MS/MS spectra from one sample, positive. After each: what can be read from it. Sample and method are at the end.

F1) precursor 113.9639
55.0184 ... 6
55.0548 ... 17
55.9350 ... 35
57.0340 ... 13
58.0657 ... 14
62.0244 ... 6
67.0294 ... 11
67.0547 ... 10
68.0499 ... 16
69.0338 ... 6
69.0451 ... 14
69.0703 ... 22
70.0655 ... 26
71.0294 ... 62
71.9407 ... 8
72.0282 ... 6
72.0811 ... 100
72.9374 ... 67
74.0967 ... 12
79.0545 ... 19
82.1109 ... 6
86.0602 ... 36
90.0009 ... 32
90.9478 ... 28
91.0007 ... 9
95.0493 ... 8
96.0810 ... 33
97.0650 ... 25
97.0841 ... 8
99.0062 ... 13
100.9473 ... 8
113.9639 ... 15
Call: Unknown. Observed at 240 s.

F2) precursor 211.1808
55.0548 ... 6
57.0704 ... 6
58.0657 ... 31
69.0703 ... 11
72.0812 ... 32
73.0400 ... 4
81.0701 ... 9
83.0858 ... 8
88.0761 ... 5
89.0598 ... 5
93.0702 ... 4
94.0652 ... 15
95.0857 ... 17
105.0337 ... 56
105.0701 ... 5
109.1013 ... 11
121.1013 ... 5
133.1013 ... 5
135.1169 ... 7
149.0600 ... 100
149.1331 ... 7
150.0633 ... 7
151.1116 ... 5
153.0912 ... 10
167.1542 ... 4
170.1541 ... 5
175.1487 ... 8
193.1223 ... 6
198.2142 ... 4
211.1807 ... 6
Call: Fragments: 109.1013 C8H13+, 105.0337 C7H5O+, 95.0857 C7H11+, 94.0652 C6H8N+, 72.0812 C4H10N+, 58.0657 C3H8N+. C12H23N2O+; most likely C12H22N2O as [M+H]+. No structure assigned. Observed at 241 s.

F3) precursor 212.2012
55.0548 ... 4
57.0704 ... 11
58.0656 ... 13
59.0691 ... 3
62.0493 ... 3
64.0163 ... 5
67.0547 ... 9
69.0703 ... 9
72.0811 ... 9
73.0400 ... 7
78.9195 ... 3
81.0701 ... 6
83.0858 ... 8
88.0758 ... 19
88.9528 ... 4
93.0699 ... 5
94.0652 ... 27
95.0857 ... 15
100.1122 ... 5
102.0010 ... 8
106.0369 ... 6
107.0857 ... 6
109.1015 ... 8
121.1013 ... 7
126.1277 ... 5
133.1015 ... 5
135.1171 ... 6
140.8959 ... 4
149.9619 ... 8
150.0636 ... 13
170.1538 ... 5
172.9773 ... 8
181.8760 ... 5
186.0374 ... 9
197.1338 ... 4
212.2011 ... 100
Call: Mass differences fit C3H6 to 170.1538. Tentative composition C13H26NO+. Observed at 241 s.

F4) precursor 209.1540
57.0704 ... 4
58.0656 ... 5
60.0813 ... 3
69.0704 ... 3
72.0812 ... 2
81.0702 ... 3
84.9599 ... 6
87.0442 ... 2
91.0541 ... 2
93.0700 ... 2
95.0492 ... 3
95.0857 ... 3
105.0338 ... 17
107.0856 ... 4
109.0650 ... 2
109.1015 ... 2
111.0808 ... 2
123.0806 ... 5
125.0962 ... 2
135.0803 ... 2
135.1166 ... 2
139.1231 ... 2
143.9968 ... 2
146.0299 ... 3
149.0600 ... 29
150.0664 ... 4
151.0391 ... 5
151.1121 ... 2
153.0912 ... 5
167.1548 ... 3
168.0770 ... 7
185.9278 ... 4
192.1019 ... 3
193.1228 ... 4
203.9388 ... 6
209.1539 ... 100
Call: Mass differences fit C4H8 to 153.0912. Fragment formulas: 153.0912 C9H13O2+, 123.0806 C8H11O+, 105.0338 C7H5O+. Tentative composition C13H21O2+. Observed at 243 s.

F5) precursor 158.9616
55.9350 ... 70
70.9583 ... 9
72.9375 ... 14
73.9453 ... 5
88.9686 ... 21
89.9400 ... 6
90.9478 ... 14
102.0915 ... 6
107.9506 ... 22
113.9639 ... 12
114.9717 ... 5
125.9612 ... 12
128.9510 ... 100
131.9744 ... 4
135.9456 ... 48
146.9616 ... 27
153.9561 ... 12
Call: Reads as inorganic or metal-containing ion. Observed at 243 s.

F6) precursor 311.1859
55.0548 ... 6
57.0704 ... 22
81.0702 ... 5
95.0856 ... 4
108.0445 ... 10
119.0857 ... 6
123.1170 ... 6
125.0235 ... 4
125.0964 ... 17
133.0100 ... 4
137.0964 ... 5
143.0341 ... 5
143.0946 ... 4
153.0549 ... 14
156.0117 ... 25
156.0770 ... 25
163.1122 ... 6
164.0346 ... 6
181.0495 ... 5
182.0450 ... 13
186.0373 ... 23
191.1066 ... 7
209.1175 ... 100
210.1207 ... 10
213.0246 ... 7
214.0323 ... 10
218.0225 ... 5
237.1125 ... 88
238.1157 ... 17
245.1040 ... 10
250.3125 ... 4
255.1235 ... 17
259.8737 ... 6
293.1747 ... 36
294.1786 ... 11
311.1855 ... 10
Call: Mass differences fit H2O to 293.1747, C4H8 to 255.1235. Fragments: 293.1747 C17H25O4+, 237.1125 C13H17O4+, 209.1175 C12H17O3+, 57.0704 C4H9+. Tentative composition C17H27O5+. Observed at 246 s.

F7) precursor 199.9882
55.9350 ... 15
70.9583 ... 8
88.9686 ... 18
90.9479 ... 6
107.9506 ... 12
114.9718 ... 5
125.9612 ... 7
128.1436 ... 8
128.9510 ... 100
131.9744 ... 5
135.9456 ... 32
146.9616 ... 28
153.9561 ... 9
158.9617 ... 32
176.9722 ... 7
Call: Reads as inorganic or metal-containing ion. Observed at 247 s.

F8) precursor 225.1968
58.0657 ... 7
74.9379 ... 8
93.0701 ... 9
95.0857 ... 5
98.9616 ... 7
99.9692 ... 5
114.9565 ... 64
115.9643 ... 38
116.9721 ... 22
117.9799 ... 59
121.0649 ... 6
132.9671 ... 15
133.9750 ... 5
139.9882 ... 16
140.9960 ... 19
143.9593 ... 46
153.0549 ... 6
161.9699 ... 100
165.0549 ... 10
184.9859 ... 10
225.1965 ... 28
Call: Tentative composition C13H25N2O+. This scan alone may not settle the call. Some main peaks are unassigned, so the spectrum may be mixed. Observed at 248 s.

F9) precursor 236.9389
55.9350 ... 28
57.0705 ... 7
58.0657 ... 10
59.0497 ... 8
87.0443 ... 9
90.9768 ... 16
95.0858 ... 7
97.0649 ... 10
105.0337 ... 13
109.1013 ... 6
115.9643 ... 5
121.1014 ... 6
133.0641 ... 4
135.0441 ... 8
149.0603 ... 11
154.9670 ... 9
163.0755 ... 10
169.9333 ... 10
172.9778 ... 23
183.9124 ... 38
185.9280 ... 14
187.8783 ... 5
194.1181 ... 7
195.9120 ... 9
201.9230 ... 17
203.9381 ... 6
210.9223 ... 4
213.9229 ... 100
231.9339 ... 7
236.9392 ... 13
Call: Reads as inorganic or metal-containing ion. Observed at 248 s.

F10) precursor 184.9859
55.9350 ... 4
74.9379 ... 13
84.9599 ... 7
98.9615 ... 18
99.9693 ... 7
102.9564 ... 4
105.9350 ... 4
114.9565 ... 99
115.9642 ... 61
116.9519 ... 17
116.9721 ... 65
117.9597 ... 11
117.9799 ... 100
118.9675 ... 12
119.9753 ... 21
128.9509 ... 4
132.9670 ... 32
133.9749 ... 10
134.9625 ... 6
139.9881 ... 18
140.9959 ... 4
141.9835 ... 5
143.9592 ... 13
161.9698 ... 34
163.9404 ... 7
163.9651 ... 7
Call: Reads as inorganic or metal-containing ion. Observed at 250 s.

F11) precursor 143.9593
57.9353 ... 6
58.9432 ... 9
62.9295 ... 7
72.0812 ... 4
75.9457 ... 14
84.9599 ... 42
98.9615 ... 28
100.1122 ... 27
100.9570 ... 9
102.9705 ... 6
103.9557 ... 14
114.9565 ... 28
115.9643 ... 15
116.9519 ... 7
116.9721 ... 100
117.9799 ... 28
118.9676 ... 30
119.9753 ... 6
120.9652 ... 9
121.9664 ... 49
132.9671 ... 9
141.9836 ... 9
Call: Reads as inorganic or metal-containing ion. Observed at 250 s.

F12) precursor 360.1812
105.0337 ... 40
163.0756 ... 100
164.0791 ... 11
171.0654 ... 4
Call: Fragment formulas: 171.0654 C8H11O4+, 163.0756 C10H11O2+, 105.0337 C7H5O+. Tentatively Di(propylene glycol) dibenzoate, CC(COCC(C)OC(=O)c1ccccc1)OC(=O)c1ccccc1 (C20H22O5, [M+NH4]+). Likely class: Benzene and substituted derivatives. Observed at 252 s.
Chance of each structure for C20H22O5 [M+NH4]+: 0.62 Di(propylene glycol) dibenzoate, CC(COCC(C)OC(=O)c1ccccc1)OC(=O)c1ccccc1; 0.14 2-(2-benzoyloxypropoxy)propyl benzoate, CC(COC(=O)c1ccccc1)OCC(C)OC(=O)c1ccccc1; 0.06 2-(1-benzoyloxypropan-2-yloxy)propyl benzoate, CC(COC(=O)c1ccccc1)OC(C)COC(=O)c1ccccc1; 0.04 3-(3-benzoyloxypropoxy)propyl benzoate, O=C(OCCCOCCCOC(=O)c1ccccc1)c1ccccc1; 0.14 none of these

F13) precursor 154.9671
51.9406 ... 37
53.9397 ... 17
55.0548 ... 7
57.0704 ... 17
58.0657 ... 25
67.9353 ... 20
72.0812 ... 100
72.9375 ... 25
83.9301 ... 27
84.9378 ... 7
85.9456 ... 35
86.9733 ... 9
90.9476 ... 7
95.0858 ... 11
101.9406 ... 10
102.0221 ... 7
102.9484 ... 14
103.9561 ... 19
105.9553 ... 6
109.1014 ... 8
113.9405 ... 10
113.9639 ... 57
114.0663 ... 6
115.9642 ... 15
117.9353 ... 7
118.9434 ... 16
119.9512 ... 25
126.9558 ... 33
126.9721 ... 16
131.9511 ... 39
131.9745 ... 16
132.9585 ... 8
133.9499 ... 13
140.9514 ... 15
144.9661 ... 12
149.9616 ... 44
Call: Reads as inorganic or metal-containing ion. Observed at 253 s.

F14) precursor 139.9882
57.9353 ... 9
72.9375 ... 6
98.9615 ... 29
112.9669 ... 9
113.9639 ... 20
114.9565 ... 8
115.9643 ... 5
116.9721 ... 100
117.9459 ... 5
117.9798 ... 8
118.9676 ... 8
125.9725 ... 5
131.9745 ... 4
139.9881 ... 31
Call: Reads as inorganic or metal-containing ion. Observed at 253 s.

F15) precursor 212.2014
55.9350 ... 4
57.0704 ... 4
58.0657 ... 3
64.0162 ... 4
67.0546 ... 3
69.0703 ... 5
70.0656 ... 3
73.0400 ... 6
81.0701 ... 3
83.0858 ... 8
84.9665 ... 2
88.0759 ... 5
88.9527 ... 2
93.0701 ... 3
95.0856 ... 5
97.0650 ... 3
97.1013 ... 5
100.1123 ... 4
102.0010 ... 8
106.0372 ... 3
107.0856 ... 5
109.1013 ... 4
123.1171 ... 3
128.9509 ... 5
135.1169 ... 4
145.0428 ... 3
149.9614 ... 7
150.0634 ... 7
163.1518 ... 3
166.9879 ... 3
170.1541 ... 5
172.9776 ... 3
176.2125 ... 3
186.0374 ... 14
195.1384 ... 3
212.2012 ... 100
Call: Mass differences fit C3H6 to 170.1541. Main product ions: 83.0858 C6H11+, 69.0703 C5H9+. Tentative composition C13H26NO+. Observed at 254 s.

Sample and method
Organism or sample type: Mus musculus
Instrument: Q Exactive
Method: C18 positive mode DDA Q Exactive
Dataset: Maternal Infant Mouse Antibiotics
